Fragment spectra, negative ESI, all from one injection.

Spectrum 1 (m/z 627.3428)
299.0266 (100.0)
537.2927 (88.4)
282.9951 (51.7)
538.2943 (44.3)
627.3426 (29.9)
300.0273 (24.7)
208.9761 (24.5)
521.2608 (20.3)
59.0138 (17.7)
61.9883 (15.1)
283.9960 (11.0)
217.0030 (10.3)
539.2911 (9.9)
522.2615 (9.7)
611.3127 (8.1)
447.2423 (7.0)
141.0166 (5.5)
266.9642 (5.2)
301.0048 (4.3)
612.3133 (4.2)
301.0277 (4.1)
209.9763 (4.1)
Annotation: Small ions: 59.0138 C2H3O2-. Candidate ion formulas, none certain: C30H51N4O8S- 0.11. Elutes at 642 s. Collision energy 30.

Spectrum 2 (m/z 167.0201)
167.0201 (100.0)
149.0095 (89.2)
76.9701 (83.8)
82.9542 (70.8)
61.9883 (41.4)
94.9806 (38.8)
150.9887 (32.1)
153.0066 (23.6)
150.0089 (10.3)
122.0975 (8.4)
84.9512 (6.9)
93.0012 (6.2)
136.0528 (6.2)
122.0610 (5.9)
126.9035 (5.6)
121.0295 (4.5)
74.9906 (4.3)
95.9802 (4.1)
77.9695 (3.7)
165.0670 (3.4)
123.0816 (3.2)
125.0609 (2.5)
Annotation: Probably not a sample metabolite as such: magnesium adduct ion, MgC3H10NO3Cl-. Estimated probability 0.72. Elutes at 643 s. Collision energy 30.

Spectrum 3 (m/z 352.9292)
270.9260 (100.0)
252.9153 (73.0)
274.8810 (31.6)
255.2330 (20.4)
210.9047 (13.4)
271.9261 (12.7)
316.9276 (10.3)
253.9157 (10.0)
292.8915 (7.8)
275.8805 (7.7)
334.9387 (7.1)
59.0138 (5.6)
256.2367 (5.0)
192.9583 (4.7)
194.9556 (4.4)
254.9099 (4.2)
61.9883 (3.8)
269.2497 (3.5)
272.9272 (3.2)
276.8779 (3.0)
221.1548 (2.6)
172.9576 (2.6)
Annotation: Reads as inorganic or metal-containing ion. Estimated probability 0.80. Elutes at 643 s. Collision energy 30.

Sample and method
Species: Homo sapiens
MS platform: Thermo Q Exactive Orbitrap
Clinical group: treatment-resistant depression
Material: blood serum
Sample metadata: treatment: D; sample source: Blood serum; chromatography: Reversed phase; ACQUITY UPLC BEH C18 (50 x 2.1 mm, 1.7 µm)
Study: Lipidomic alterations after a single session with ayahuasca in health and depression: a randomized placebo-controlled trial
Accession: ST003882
